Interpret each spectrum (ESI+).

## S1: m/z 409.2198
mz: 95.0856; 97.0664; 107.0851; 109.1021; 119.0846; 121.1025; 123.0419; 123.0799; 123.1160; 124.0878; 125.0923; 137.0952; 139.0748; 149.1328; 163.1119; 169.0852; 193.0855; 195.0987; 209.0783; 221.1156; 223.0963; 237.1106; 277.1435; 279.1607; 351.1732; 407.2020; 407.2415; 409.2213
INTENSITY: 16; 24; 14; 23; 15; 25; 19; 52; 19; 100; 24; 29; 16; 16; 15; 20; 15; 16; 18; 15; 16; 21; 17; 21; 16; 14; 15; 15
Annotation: Low-mass fragments fit 149.1328 C11H17+, 109.1021 C8H13+, 107.0851 C8H11+, 95.0856 C7H11+. Formula: undetermined. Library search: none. Observed at 684 s.

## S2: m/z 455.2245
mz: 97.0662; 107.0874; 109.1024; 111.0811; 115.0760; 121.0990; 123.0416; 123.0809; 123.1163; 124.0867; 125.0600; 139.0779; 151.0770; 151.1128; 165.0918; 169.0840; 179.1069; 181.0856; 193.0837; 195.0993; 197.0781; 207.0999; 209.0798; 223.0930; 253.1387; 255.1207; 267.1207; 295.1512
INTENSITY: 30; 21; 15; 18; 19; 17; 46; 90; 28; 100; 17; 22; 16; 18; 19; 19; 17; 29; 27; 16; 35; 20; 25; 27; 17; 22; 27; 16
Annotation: Low-mass fragments fit 151.1128 C10H15O+, 124.0867 C6H10N3+, 115.0760 C6H11O2+, 111.0811 C7H11O+, 109.1024 C8H13+. Formula: undetermined. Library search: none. Observed at 668 s.

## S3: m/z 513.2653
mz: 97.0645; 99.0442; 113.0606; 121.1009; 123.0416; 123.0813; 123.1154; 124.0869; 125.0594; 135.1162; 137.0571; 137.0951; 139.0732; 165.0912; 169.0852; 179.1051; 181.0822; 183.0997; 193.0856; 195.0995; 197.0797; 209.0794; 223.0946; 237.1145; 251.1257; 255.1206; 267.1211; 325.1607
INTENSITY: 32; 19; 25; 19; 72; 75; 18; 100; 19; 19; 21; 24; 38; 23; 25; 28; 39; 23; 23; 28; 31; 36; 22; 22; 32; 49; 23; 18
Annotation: Low-mass fragments fit 124.0869 C6H10N3+, 121.1009 C9H13+, 113.0606 C6H9O2+. Formula: undetermined. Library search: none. Observed at 667 s.

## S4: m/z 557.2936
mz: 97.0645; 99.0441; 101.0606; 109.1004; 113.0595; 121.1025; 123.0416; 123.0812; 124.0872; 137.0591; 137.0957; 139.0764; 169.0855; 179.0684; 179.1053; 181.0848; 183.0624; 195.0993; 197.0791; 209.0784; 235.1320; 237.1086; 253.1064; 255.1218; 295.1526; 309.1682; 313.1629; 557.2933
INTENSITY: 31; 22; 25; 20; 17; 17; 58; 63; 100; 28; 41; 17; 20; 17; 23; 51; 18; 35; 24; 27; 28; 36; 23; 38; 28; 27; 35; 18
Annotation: Low-mass fragments fit 139.0764 C8H11O2+, 124.0872 C6H10N3+, 101.0606 C5H9O2+. Formula: undetermined. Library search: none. Observed at 688 s.

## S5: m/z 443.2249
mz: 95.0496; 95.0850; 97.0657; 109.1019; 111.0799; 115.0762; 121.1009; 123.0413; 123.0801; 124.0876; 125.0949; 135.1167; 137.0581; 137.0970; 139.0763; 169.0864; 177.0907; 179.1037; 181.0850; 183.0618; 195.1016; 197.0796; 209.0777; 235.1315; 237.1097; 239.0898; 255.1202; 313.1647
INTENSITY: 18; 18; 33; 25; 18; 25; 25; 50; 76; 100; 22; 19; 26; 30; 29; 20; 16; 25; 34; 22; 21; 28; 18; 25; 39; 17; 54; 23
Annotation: Low-mass fragments fit 139.0763 C8H11O2+, 137.0970 C9H13O+, 135.1167 C10H15+, 121.1009 C9H13+, 115.0762 C6H11O2+, 109.1019 C8H13+, 97.0657 C6H9O+, 95.0850 C7H11+, 95.0496 C6H7O+. Formula: undetermined. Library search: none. Observed at 670 s.

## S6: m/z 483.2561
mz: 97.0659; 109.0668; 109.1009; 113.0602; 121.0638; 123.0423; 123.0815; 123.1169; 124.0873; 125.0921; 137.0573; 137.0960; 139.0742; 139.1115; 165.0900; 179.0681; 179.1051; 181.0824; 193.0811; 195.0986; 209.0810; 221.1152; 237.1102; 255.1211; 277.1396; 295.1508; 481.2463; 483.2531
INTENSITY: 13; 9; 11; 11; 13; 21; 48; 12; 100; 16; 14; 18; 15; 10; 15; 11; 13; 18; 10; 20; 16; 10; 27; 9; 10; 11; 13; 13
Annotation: Low-mass fragments fit 124.0873 C6H10N3+, 123.1169 C9H15+, 113.0602 C6H9O2+, 109.1009 C8H13+, 97.0659 C6H9O+. Formula: undetermined. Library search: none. Observed at 670 s.

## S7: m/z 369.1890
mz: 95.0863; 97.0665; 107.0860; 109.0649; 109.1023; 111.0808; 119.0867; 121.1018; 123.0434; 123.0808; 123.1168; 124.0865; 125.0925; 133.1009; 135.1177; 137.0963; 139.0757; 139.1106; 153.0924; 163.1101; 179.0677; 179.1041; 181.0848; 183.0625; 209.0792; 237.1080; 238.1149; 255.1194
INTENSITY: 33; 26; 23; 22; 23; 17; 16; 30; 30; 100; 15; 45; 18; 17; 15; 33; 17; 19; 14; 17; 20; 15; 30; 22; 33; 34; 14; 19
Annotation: Best ion formula, uncertain: C17H30NaO7+. This ion alone may not settle the call. (p = 0.66). Observed at 673 s.
Peak assignments: 95.0863: C7H11+; 107.0860: C8H11+; 109.0649: C7H9O+; 109.1023: C8H13+; 111.0808: C7H11O+; 119.0867: C9H11+; 121.1018: C9H13+; 123.1168: C9H15+; 133.1009: C10H13+; 135.1177: C10H15+; 137.0963: C9H13O+; 139.0757: C8H11O2+; 139.1106: C7H16NaO+; 153.0924: C9H13O2+; 163.1101: C9H16NaO+; 179.1041: C9H16NaO2+; 183.0625: C7H12NaO4+

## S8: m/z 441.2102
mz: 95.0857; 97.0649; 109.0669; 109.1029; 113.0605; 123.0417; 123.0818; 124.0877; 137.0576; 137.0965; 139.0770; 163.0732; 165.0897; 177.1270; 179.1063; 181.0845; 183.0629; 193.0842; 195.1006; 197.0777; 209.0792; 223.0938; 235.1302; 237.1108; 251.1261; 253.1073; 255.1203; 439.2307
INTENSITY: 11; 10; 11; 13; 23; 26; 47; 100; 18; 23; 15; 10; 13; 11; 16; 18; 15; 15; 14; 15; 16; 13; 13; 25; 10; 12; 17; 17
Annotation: Low-mass fragments fit 113.0605 C6H9O2+, 95.0857 C7H11+. Formula: undetermined. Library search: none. Observed at 678 s.

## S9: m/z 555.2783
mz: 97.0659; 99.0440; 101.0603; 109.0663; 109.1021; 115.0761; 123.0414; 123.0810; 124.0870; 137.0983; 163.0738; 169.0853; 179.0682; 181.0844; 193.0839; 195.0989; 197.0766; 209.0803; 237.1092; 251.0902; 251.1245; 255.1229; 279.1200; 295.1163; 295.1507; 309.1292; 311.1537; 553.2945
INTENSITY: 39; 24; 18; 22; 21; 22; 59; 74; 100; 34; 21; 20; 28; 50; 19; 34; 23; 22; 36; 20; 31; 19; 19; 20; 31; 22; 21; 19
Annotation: Low-mass fragments fit 124.0870 C6H10N3+, 115.0761 C6H11O2+, 109.1021 C8H13+, 101.0603 C5H9O2+, 97.0659 C6H9O+. Formula: undetermined. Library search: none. Observed at 683 s.

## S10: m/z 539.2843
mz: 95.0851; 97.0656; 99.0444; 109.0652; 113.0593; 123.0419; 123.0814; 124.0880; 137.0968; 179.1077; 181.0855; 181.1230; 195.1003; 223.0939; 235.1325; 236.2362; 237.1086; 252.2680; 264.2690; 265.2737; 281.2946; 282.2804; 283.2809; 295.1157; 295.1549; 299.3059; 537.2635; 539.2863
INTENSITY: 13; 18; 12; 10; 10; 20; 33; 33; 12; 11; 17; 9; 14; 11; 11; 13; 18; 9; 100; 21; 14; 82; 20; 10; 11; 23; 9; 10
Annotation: Low-mass fragments fit 137.0968 C9H13O+, 109.0652 C7H9O+, 99.0444 C5H7O2+, 97.0656 C6H9O+, 95.0851 C7H11+. Formula: undetermined. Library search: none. Observed at 671 s.

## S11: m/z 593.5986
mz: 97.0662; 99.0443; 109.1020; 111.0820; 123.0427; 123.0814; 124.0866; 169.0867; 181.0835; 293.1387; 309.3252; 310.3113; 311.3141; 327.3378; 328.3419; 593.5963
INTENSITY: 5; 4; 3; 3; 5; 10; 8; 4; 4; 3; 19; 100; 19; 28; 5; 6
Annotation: [M+H]+ of C38H76N2O2; a weak lead is CCCCCCCCCCCCCCCCCC(=O)NCCNC(=O)CCCCCCCCCCCCCCCCC or something close to it. (p = 0.68). Observed at 683 s.
Peak assignments: 310.3113: C20H40NO+; 327.3378: C20H43N2O+; 593.5963: C38H77N2O2+ precursor
Structure candidates for C38H76N2O2 [M+H]+, most likely first: 0.68 CCCCCCCCCCCCCCCCCC(=O)NCCNC(=O)CCCCCCCCCCCCCCCCC; 0.03 N-(2-aminoethyl)-N-octadecanoyloctadecanamide, CCCCCCCCCCCCCCCCCC(=O)N(CCN)C(=O)CCCCCCCCCCCCCCCCC; 0.03 CC(C)CCCCCCCCCCCCCCC(=O)NCCNC(=O)CCCCCCCCCCCCCCC(C)C; 0.26 none of these

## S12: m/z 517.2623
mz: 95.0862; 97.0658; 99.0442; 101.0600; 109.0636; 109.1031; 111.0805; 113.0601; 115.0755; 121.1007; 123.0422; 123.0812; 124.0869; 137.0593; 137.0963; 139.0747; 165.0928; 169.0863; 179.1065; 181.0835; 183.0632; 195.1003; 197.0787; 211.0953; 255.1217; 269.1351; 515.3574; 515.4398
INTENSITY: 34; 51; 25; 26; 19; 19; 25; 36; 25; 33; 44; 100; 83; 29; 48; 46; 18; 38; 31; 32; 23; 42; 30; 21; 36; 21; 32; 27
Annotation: Low-mass fragments fit 124.0869 C6H10N3+, 113.0601 C6H9O2+, 97.0658 C6H9O+, 95.0862 C7H11+. Formula: undetermined. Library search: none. Observed at 667 s.

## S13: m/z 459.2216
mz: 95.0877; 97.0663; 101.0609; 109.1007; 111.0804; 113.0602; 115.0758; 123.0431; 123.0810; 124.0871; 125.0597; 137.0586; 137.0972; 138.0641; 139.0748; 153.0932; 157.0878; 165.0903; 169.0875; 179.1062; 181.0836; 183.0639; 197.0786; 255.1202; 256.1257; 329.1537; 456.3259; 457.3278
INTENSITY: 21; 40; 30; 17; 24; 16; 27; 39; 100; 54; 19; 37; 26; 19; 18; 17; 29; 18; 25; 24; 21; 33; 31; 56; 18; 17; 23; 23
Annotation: Low-mass fragments fit 137.0972 C9H13O+, 124.0871 C6H10N3+, 115.0758 C6H11O2+, 113.0602 C6H9O2+, 109.1007 C8H13+, 101.0609 C5H9O2+. Formula: undetermined. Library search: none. Observed at 671 s.

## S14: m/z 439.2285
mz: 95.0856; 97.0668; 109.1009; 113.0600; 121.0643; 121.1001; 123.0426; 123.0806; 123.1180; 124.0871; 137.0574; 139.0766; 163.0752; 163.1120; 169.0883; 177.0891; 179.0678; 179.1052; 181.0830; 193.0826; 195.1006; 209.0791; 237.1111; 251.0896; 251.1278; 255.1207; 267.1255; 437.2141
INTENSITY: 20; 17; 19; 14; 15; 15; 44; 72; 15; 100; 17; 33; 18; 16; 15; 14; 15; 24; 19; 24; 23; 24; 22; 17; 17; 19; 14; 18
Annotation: Low-mass fragments fit 139.0766 C8H11O2+, 124.0871 C6H10N3+, 123.1180 C9H15+, 109.1009 C8H13+, 95.0856 C7H11+. Formula: undetermined. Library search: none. Observed at 669 s.

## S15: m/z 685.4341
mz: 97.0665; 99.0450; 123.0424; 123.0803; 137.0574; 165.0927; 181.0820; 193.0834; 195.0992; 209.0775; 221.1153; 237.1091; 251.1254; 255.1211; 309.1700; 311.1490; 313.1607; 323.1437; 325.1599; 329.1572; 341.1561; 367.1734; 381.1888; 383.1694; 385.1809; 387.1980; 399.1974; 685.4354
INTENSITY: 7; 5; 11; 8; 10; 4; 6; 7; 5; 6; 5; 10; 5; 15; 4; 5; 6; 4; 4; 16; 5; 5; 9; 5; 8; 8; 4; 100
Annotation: The ion is C42H63NaO4P+. This ion alone may not settle the call. Observed at 689 s.

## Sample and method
Source given for the study: Homo sapiens
Instrument: maXis
Method: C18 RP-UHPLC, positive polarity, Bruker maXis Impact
Extract: ethanol
Project: CIAO C18-LC-MS/MS Positive Polarity
Repository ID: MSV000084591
